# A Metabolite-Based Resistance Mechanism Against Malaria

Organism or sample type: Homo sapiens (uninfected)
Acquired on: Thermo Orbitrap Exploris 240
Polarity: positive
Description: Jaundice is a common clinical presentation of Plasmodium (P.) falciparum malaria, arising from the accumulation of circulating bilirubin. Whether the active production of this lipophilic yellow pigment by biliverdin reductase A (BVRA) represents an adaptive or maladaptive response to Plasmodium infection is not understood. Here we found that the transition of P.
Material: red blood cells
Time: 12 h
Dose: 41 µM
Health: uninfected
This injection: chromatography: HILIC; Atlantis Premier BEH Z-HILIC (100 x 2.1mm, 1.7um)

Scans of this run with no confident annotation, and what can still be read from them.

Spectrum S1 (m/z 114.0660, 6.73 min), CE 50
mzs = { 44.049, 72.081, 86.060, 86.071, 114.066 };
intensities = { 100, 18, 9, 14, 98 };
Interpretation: [M+H]+ of C4H7N3O, probably Creatinine, CN1CC(=O)NC1=N.
Possible structures for C4H7N3O [M+H]+ (probability): Creatinine, CN1CC(=O)NC1=N, p=0.87; none of these, p=0.13
Peak assignments: 44.049 = C2H6N+ (loss of C2H2N2O); 86.071 = C3H8N3+ (loss of CO); 114.066 = C4H8N3O+ (precursor)

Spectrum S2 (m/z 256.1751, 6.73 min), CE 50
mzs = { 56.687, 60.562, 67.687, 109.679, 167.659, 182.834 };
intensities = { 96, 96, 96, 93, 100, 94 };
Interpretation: Ion formula C10H26NO6+; adduct and structure open. Another ion of the same compound would help confirm this. Some main peaks are unassigned, so the spectrum may be mixed.

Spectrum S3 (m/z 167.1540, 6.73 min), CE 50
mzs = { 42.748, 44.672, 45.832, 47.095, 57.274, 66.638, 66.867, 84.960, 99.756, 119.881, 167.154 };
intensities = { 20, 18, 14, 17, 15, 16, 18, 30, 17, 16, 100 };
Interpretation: Tentative composition C10H19N2+. Another ion of the same compound would help confirm this. Some main peaks are unassigned, so the spectrum may be mixed.

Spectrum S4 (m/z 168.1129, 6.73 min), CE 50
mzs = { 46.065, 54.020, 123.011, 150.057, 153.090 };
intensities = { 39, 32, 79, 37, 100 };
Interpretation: C8H14N3O+; most likely C8H13N3O as [M+H]+. No structure assigned. The spectrum may be mixed.
Possible structures for C8H13N3O [M+H]+ (probability): Pirimicarb-desamido, Cc1nc(N(C)C)nc(O)c1C, p=0.23; 2-(dimethylamino)-4,6-dimethylpyrimidin-5-ol, Cc1nc(N(C)C)nc(C)c1O, p=0.05; none of these, p=0.72
Peak assignments: 46.065 = C2H8N+; 153.090 = C7H11N3O+•

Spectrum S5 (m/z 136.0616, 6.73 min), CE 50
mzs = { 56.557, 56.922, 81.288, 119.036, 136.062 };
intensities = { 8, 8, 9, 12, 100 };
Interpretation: Ion formula C5H6N5+; adduct and structure open. A better scan would help confirm this.

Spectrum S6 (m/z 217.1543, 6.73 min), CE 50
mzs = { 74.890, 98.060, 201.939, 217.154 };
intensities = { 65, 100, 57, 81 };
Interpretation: Tentative composition C10H21N2O3+. A better scan would help confirm this.

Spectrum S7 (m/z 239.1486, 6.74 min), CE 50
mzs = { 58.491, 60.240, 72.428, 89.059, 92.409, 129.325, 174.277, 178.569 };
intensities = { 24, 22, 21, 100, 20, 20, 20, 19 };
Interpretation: Ion formula C10H23O6+; adduct and structure open. A better scan would help confirm this. Some main peaks are unassigned, so the spectrum may be mixed.

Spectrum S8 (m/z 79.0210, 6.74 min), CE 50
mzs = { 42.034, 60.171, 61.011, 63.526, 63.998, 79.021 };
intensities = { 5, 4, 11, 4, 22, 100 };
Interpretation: [M+H]+ of C2H6OS, probably Dimethyl sulfoxide, C[S+](C)[O-].
Possible structures for C2H6OS [M+H]+ (probability): Dimethyl sulfoxide, C[S+](C)[O-], p=0.89; none of these, p=0.11
Peak assignments: 61.011 = C2H5S+ (loss of H2O); 79.021 = C2H7OS+ (precursor)

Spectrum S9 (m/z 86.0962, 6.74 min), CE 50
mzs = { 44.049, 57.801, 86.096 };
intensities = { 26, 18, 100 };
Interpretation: Ion formula C5H12N+; adduct and structure open. A better scan would help confirm this.
Possible structures for C5H11N [M+H]+ (probability): Piperidine, C1CCNCC1, p=0.31; none of these, p=0.69
Peak assignments: 44.049 = C2H6N+ (loss of C3H6); 86.096 = C5H12N+ (precursor)

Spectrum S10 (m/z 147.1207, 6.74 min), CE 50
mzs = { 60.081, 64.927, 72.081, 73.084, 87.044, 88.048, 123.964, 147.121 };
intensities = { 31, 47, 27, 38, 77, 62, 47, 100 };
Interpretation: Ion formula C7H16NO2+; adduct and structure open. The selected precursor is its M+1 isotope peak.

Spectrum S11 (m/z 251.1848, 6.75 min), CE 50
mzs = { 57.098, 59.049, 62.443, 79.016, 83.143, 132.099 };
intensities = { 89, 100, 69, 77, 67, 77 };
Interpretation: Tentative composition C12H27O5+. Some main peaks are unassigned, so the spectrum may be mixed.

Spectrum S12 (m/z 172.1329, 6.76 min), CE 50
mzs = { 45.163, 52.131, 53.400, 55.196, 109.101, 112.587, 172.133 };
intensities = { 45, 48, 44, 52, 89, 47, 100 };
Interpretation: Ion formula C9H18NO2+; adduct and structure open. A better scan would help confirm this. Some main peaks are unassigned, so the spectrum may be mixed.

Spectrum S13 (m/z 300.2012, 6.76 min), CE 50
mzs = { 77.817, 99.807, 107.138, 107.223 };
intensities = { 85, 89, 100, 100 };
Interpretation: Tentative composition C12H30NO7+. Another ion of the same compound would help confirm this. Some main peaks are unassigned, so the spectrum may be mixed.

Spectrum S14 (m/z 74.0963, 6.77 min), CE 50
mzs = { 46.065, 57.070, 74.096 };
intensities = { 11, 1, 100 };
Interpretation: Ion formula C4H12N+; adduct and structure open. Likely class: Organonitrogen compounds.
Peak assignments: 46.065 = C2H8N+ (loss of C2H4); 57.070 = C4H9+ (loss of NH3); 74.096 = C4H12N+ (precursor)

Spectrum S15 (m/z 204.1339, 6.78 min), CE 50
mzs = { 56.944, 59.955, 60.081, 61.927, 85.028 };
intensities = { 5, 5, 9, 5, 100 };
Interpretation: Tentative formulas, best first: C8H18N3O3+ (score 0.67, explains 66%). If C8H18N3O3+: fragment formulas: 85.028 C4H5O2+, 60.081 C3H10N+. The spectrum may be mixed.

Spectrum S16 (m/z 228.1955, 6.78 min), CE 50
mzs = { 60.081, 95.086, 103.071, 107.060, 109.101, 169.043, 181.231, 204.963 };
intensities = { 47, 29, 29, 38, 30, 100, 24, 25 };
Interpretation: Tentative composition C13H26NO2+. The spectrum may be mixed.
